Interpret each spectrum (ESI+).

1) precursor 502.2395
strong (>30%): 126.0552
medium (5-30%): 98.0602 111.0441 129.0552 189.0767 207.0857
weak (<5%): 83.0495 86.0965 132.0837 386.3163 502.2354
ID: Low-mass fragments fit 129.0552 C6H9O3+, 126.0552 C6H8NO2+, 111.0441 C6H7O2+, 98.0602 C5H8NO+. Ranked ion formulas (unconfirmed): C22H36N3O10+ (score 0.20, explains 90%). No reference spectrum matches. RT = 171 s

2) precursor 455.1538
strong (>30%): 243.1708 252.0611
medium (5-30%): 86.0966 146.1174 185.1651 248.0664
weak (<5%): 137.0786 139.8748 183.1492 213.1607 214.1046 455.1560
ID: Low-mass fragments fit 86.0966 C5H12N+. Ranked ion formulas (unconfirmed): C15H28N4O10P+ (score 0.12, explains 95%). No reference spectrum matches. RT = 186 s

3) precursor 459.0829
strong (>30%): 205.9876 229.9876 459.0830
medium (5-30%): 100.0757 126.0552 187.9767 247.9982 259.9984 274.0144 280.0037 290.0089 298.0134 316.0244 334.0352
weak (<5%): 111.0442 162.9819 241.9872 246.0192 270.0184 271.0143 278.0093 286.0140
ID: Low-mass fragments fit 126.0552 C6H8NO2+, 111.0442 C6H7O2+, 100.0757 C5H10NO+. No confident formula. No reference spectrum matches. RT = 188 s

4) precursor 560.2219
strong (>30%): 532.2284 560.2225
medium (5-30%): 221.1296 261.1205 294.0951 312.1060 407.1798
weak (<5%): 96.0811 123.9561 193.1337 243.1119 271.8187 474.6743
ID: Losses from the precursor: CO to 532.2284. Low-mass fragments fit 96.0811 C6H10N+. No confident formula. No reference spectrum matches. RT = 200 s

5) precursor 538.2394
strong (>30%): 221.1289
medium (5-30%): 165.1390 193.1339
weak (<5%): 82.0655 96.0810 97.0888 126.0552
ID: Low-mass fragments fit 165.1390 C10H17N2+. Ranked ion formulas (unconfirmed): C25H36N3O10+ (score 0.30, explains 100%). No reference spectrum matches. RT = 201 s

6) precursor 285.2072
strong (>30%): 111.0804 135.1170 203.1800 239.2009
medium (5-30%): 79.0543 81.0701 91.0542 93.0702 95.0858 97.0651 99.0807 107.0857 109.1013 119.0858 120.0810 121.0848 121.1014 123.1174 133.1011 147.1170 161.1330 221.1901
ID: Ion C16H29O4+, likely [M+H]+ of C16H28O4; structure open. Confidence 0.74. RT = 224 s.
Annotated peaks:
- 79.0543 C6H7+
- 81.0701 C6H9+
- 91.0542 C7H7+
- 93.0702 C7H9+
- 95.0858 C7H11+
- 97.0651 C6H9O+
- 99.0807 C6H11O+
- 107.0857 C8H11+
- 109.1013 C8H13+
- 111.0804 C7H11O+
- 119.0858 C9H11+
- 121.1014 C9H13+
- 123.1174 C9H15+
- 133.1011 C10H13+
- 135.1170 C10H15+
- 147.1170 C11H15+
- 203.1800 C15H23+ (loss of CH6O4)
- 221.1901 C15H25O+ (loss of CH2O2 + H2O)
- 239.2009 C15H27O2+ (loss of CH2O2)

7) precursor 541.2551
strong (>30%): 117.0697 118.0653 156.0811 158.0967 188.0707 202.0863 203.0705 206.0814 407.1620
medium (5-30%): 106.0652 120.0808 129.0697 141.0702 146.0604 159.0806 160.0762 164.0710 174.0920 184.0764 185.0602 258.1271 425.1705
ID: Low-mass fragments fit 158.0967 C11H12N+, 156.0811 C11H10N+, 141.0702 C11H9+, 129.0697 C10H9+, 120.0808 C8H10N+, 118.0653 C8H8N+, 117.0697 C9H9+, 106.0652 C7H8N+. Ranked ion formulas (unconfirmed): C29H37N2O8+ (score 0.36, explains 100%). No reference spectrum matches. RT = 226 s

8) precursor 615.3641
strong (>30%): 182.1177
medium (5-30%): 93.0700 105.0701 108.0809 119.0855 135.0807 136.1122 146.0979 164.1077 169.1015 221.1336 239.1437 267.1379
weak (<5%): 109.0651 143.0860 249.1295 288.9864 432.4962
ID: Low-mass fragments fit 169.1015 C13H13+, 164.1077 C10H14NO+, 136.1122 C9H14N+, 135.0807 C9H11O+, 119.0855 C9H11+, 108.0809 C7H10N+, 105.0701 C8H9+, 93.0700 C7H9+. Ranked ion formulas (unconfirmed): C34H51N2O8+ (score 0.27, explains 89%). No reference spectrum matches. RT = 228 s

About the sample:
Organism or sample type: Bacillus subtilis
Instrument: Q Exactive
Study: Bacillus-Fungus interaction IV
Repository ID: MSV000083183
